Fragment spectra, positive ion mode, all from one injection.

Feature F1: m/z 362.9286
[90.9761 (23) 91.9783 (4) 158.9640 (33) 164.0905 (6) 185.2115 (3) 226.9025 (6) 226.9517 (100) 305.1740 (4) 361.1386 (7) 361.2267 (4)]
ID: Likely inorganic or metal-containing ion. (p = 0.80). It comes off at 591 s.

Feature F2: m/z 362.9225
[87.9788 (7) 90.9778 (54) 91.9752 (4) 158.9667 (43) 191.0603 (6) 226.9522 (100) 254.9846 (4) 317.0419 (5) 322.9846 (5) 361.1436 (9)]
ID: Likely inorganic or metal-containing ion. (p = 0.80). It comes off at 593 s.

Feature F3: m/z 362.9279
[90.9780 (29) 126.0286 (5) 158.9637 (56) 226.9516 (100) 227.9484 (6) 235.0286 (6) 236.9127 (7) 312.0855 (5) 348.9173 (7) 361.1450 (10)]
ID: Likely inorganic or metal-containing ion. (p = 0.80). It comes off at 593 s.

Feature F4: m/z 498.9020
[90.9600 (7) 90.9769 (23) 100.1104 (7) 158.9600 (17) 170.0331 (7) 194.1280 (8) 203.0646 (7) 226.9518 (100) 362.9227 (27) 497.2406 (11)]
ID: Likely inorganic or metal-containing ion. A better scan would help confirm this. (p = 0.56). It comes off at 594 s.

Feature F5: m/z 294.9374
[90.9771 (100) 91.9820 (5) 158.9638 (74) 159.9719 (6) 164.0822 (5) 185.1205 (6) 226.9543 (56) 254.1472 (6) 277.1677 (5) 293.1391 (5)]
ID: Likely inorganic or metal-containing ion. (p = 0.80). It comes off at 596 s.

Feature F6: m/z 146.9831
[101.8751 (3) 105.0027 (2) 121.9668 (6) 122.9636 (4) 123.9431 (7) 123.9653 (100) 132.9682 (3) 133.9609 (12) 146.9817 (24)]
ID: Likely inorganic or metal-containing ion. (p = 0.80). It comes off at 599 s.

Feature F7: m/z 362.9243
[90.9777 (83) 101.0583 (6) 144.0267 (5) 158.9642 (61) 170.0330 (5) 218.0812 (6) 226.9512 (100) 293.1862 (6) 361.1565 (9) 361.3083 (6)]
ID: Likely inorganic or metal-containing ion. (p = 0.80). It comes off at 606 s.

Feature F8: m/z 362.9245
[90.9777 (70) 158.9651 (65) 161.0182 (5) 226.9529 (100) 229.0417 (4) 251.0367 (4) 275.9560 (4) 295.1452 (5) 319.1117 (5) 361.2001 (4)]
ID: Likely inorganic or metal-containing ion. (p = 0.80). It comes off at 607 s.

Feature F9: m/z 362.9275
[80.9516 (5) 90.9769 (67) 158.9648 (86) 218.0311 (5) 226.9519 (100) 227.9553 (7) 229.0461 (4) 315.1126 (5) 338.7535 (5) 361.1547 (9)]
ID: Likely inorganic or metal-containing ion. (p = 0.80). It comes off at 608 s.

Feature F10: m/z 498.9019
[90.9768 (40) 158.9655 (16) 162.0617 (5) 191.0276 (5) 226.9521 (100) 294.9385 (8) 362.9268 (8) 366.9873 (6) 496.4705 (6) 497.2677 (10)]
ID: Likely inorganic or metal-containing ion. (p = 0.80). It comes off at 610 s.

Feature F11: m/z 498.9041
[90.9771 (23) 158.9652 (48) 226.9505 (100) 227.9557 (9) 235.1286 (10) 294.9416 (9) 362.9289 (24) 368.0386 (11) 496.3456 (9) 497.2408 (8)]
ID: Likely inorganic or metal-containing ion. A better scan would help confirm this. (p = 0.60). It comes off at 610 s.

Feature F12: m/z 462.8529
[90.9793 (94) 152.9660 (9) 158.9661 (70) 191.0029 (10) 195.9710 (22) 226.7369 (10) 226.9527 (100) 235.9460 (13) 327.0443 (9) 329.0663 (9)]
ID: Likely inorganic or metal-containing ion. A better scan would help confirm this. (p = 0.61). It comes off at 612 s.

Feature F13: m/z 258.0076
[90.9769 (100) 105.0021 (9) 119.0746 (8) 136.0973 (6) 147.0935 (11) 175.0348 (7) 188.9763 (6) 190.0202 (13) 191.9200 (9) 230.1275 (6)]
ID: Likely inorganic or metal-containing ion. A better scan would help confirm this. (p = 0.63). It comes off at 613 s.

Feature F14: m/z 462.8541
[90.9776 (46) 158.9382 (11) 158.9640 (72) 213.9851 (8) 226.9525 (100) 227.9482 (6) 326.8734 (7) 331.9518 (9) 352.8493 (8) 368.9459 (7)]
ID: Likely inorganic or metal-containing ion. A better scan would help confirm this. (p = 0.66). It comes off at 614 s.

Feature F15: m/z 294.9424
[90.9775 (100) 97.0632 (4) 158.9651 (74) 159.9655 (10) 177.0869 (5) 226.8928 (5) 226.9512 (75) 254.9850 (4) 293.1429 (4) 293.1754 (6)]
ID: Likely salt cluster ion: C4O4F6Na3+. (p = 0.97). It comes off at 616 s.

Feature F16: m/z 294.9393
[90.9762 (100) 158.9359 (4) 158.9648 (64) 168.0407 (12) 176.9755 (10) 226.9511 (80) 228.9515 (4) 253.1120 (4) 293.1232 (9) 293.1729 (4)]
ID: Likely salt cluster ion: C4O4F6Na3+. (p = 0.97). It comes off at 616 s.

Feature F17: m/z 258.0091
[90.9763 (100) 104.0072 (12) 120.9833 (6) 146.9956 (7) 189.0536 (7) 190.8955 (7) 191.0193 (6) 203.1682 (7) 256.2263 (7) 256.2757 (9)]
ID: Likely inorganic or metal-containing ion. A better scan would help confirm this. (p = 0.60). It comes off at 617 s.

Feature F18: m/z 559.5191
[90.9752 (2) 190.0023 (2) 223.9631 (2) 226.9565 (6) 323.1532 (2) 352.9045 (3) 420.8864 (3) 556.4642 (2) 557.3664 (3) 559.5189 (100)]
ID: Ion formula probably C34H68N2NaO2+. This ion alone may not settle the call. It comes off at 617 s.

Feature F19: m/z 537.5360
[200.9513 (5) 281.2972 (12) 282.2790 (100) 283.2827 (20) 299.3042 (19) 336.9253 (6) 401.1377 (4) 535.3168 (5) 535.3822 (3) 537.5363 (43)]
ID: Likely formula C34H68N2O2 ([M+H]+, ion C34H69N2O2+). A better scan would help confirm this. (p = 0.72). It comes off at 620 s.
Ranked candidates for C34H68N2O2 [M+H]+: N-[2-(hexadecanoylamino)ethyl]hexadecanamide, CCCCCCCCCCCCCCCC(=O)NCCNC(=O)CCCCCCCCCCCCCCC: 0.24; 2-hexyl-N-[2-(2-hexyldecanoylamino)ethyl]decanamide, CCCCCCCCC(CCCCCC)C(=O)NCCNC(=O)C(CCCCCC)CCCCCCCC: 0.03; none of these: 0.73

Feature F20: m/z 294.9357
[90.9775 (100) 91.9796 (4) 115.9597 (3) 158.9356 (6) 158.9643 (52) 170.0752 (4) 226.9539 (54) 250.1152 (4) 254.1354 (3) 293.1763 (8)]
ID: Likely inorganic or metal-containing ion. (p = 0.80). It comes off at 621 s.

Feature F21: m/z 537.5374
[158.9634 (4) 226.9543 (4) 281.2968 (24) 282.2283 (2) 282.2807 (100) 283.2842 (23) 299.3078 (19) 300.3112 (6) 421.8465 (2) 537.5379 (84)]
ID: Peaks explained: 282.2807 C18H36NO+, 281.2968 C18H37N2+. Tentatively N-[2-(hexadecanoylamino)ethyl]hexadecanamide, CCCCCCCCCCCCCCCC(=O)NCCNC(=O)CCCCCCCCCCCCCCC or a related isomer (C34H68N2O2, [M+H]+). Likely class: Fatty Acyls. (p = 0.67). It comes off at 622 s.
Ranked candidates for C34H68N2O2 [M+H]+: N-[2-(hexadecanoylamino)ethyl]hexadecanamide, CCCCCCCCCCCCCCCC(=O)NCCNC(=O)CCCCCCCCCCCCCCC: 0.67; none of these: 0.33

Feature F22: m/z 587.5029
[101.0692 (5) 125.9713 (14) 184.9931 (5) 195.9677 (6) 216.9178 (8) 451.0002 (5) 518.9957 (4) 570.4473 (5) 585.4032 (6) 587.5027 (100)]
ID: Ion formula probably C36H68NaO4+. This ion alone may not settle the call. It comes off at 622 s.

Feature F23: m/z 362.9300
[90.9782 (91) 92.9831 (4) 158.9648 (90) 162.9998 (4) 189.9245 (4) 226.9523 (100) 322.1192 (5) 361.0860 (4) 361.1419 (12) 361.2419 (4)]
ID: Likely inorganic or metal-containing ion. (p = 0.80). It comes off at 622 s.

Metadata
Instrument: impact
Sample: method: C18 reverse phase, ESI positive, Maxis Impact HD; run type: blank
Data set: Malawi Legume Study
Keywords: Stool, metabolomics
Accession: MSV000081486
